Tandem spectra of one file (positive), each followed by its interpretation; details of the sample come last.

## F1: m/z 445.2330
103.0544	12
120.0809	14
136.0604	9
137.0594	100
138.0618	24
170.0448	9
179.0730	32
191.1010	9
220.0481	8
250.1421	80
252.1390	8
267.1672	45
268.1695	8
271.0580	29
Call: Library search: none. No formula scored well. Low-mass fragments fit 120.0809 C8H10N+, 103.0544 C8H7+. RT 3.9 min.

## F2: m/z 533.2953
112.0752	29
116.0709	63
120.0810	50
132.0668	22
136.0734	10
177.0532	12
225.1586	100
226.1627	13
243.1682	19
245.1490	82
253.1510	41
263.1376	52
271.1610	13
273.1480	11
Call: Ion C27H41N4O7+, likely [M+H]+ of C27H40N4O7; structure open. Estimated probability 0.71. RT 3.8 min.

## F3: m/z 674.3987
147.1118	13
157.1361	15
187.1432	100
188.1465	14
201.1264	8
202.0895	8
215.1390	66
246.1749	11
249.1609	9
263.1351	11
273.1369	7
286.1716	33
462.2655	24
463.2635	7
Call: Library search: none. No formula scored well. Low-mass fragments fit 147.1118 C6H15N2O2+. RT 4.5 min.

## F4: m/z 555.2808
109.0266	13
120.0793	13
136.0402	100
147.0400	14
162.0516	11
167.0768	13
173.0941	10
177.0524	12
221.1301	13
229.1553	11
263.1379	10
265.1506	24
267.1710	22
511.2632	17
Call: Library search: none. No formula scored well. RT 4.1 min.

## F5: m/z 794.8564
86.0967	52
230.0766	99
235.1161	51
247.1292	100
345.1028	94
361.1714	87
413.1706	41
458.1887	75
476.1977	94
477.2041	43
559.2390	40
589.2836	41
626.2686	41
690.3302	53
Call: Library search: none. No formula scored well. Low-mass fragments fit 86.0967 C5H12N+. Possible markers: 86.0967 (leucine or isoleucine immonium). RT 4.0 min.

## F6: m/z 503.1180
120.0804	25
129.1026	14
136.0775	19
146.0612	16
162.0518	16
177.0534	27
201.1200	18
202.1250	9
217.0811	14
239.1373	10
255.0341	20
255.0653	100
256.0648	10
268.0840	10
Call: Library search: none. No formula scored well. Low-mass fragments fit 120.0804 C8H10N+. Possible markers: 120.0804 (phenylalanine immonium). RT 3.8 min.

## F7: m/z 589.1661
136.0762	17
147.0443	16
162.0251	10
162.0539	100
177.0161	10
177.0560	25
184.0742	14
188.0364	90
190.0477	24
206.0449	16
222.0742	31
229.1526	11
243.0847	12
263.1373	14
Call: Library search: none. No formula scored well. RT 3.7 min.

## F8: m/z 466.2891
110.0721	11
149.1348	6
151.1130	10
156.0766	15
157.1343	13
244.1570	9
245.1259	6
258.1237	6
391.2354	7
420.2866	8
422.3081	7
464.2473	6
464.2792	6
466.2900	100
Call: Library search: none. No formula scored well. Low-mass fragments fit 156.0766 C6H10N3O2+. RT 4.6 min.

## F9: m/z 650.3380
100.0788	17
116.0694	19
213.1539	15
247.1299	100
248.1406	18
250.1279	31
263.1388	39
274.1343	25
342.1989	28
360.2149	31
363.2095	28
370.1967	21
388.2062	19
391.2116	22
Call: Ion C31H48N5O10+, likely [M+H]+ of C31H47N5O10; structure open. Estimated probability 0.75. RT 3.9 min.

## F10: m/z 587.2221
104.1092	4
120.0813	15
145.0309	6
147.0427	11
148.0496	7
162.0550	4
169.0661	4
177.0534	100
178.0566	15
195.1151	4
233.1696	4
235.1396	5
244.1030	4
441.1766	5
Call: Ion C29H35N2O11+, likely [M+H]+ of C29H34N2O11; structure open. This scan alone may not settle the call. Estimated probability 0.88. RT 3.8 min.

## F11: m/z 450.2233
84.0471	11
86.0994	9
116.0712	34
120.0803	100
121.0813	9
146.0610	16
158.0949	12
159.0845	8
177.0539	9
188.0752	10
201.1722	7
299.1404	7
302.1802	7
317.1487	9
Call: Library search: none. No formula scored well. Low-mass fragments fit 120.0803 C8H10N+. Possible markers: 120.0803 (phenylalanine immonium). RT 4.1 min.

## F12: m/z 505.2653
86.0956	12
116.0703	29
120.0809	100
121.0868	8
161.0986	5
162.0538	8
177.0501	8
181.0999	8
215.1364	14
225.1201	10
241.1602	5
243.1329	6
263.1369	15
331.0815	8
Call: Ion C25H37N4O7+, likely [M+H]+ of C25H36N4O7; structure open. Estimated probability 0.73. RT 4.1 min.

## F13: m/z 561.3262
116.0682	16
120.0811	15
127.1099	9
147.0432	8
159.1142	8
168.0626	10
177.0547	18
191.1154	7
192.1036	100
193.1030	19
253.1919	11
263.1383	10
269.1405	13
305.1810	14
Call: Ion formula C29H45N4O7+; adduct and structure open. This scan alone may not settle the call. RT 4.1 min.

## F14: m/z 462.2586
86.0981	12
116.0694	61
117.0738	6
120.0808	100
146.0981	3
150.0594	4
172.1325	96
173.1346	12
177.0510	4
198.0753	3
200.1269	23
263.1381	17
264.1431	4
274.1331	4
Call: Tentative composition C24H36N3O6+. Estimated probability 0.57. RT 4.2 min.

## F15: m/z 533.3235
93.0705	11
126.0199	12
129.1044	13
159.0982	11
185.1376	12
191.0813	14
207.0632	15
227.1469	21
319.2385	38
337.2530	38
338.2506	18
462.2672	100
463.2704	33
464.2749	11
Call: Tentatively Taurocholic acid, CC(CCC(=O)NCCS(=O)(=O)O)C1CCC2C3C(O)CC4CC(O)CCC4(C)C3CC(O)C12C or a related isomer (C26H45NO7S, [M+NH4]+). Class: Steroids and steroid derivatives. Estimated probability 0.70. RT 4.6 min.
Chance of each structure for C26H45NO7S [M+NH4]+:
  Taurocholic acid, CC(CCC(=O)NCCS(=O)(=O)O)C1CCC2C3C(O)CC4CC(O)CCC4(C)C3CC(O)C12C, p=21%
  taurohyocholic acid, CC(CCC(=O)NCCS(=O)(=O)O)C1CCC2C3C(O)C(O)C4CC(O)CCC4(C)C3CCC12C, p=4%
  CC(CCC(=O)NCCS(=O)(=O)O)C1CCC2C3CC(O)C4CC(O)CCC4(C)C3CC(O)C12C, p=4%
  CC(CCC(=O)NCCS(=O)(=O)O)C1CCC2C3(O)CCC4CC(O)CCC4(C)C3CC(O)C12C, p=4%
  not listed, p=67%

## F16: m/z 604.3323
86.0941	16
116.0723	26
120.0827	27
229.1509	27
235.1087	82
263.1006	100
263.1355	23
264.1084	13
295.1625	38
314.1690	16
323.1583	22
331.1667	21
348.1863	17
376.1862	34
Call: Ion C30H46N5O8+, likely [M+H]+ of C30H45N5O8; structure open. Estimated probability 0.78. RT 4.2 min.

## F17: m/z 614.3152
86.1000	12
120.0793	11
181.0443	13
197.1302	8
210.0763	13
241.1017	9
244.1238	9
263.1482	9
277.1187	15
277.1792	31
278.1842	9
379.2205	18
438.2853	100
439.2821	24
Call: Tentative composition C30H48NO12+. Estimated probability 0.66. RT 4.5 min.

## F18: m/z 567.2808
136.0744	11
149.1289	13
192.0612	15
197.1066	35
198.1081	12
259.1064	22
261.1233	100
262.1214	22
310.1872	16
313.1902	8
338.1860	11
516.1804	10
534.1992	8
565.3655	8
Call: Tentative composition C30H39N4O7+. Another ion of the same compound would help confirm this. Estimated probability 0.71. RT 4.6 min.

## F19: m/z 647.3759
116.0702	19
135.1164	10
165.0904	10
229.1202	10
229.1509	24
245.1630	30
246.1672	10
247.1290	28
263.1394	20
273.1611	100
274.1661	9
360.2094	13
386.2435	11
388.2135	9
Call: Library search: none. No formula scored well. Low-mass fragments fit 135.1164 C10H15+, 116.0702 C5H10NO2+. RT 3.9 min.

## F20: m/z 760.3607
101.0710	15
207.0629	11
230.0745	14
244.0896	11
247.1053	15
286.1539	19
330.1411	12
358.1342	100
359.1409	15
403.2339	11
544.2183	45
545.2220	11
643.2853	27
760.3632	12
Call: Ion C34H50N9O11+, likely [M+H]+ of C34H49N9O11; structure open. Estimated probability 0.85. RT 3.8 min.
Chance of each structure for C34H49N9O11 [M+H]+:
  CC(C)C(NC(=O)C(NC(=O)C(Cc1c[nH]c2ccccc12)NC(=O)C(CCC(N)=O)NC(=O)C(CC(=O)O)NC(=O)C(N)CC(N)=O)C(C)C)C(=O)O (in silico), p=20%
  not listed, p=80%

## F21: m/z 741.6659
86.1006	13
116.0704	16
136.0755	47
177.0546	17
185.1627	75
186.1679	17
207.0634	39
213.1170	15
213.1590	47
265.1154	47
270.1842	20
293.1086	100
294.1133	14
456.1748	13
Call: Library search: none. No formula scored well. Low-mass fragments fit 136.0755 C8H10NO+, 116.0704 C5H10NO2+. Possible markers: 136.0755 (tyrosine immonium). RT 4.1 min.

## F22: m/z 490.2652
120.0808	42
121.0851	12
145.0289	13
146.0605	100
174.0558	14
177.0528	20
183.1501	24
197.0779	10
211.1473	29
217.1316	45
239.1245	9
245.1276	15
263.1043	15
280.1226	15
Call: Ion C24H36N5O6+, likely [M+H]+ of C24H35N5O6; structure open. This scan alone may not settle the call. Estimated probability 0.89. RT 3.9 min.

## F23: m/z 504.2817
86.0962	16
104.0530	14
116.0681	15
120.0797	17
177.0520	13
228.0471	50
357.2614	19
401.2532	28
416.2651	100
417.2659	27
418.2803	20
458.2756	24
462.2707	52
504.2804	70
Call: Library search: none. No formula scored well. Neutral losses: C2H2O to 462.2707, CH2O2 to 458.2756, C3H2O3 to 418.2803. Low-mass fragments fit 86.0962 C5H12N+. Possible markers: 86.0962 (leucine or isoleucine immonium). RT 3.9 min.

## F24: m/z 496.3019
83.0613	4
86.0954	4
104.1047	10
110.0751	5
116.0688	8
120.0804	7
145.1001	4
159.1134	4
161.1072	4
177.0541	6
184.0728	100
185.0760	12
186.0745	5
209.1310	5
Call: Tentatively the lipid PC 15:0 (C23H46NO8P, [M+H]+). Estimated probability 0.62. RT 4.2 min.

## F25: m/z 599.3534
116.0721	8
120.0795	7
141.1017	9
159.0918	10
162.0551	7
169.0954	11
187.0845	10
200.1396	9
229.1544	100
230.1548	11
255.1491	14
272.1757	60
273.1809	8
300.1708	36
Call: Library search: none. No formula scored well. Low-mass fragments fit 159.0918 C10H11N2+, 141.1017 C7H13N2O+. RT 4.2 min.

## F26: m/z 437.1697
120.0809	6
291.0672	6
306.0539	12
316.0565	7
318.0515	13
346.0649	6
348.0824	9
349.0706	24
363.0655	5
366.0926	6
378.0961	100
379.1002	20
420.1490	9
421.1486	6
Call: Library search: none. Tentative formulas, best first: C24H25N2O6+ (score 0.44, explains 53%). Neutral losses: C3H9N to 378.0961. Low-mass fragments fit 120.0809 C8H10N+. RT 4.1 min.

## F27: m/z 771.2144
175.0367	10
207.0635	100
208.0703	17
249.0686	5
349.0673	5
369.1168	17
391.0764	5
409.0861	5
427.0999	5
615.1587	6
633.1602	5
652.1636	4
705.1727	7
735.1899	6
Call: Ion formula C37H39O18+; adduct and structure open. RT 3.7 min.

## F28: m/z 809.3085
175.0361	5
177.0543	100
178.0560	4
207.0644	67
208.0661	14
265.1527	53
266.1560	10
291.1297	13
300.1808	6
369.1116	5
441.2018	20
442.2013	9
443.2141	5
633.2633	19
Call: Tentative composition C41H49N2O15+. Estimated probability 0.85. RT 4.5 min.

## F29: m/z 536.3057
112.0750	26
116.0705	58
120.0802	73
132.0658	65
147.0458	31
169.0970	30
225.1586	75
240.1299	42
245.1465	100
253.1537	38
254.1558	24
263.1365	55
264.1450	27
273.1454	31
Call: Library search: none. No formula scored well. Low-mass fragments fit 132.0658 C5H10NO3+, 120.0802 C8H10N+, 116.0705 C5H10NO2+. Possible markers: 120.0802 (phenylalanine immonium). RT 3.8 min.

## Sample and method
Source: Mus musculus
Acquired on: maXis
Material: caecum
Health: healthy
Background: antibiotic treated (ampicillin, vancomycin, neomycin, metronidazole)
Extract: methanol-water (7:3)
Method: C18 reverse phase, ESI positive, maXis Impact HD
Treatment: gavage of Glycocholic acid
Project: Antibiotic Mice All Tissue
Keywords: Antibiotics, Bile Acids, Mice tissue
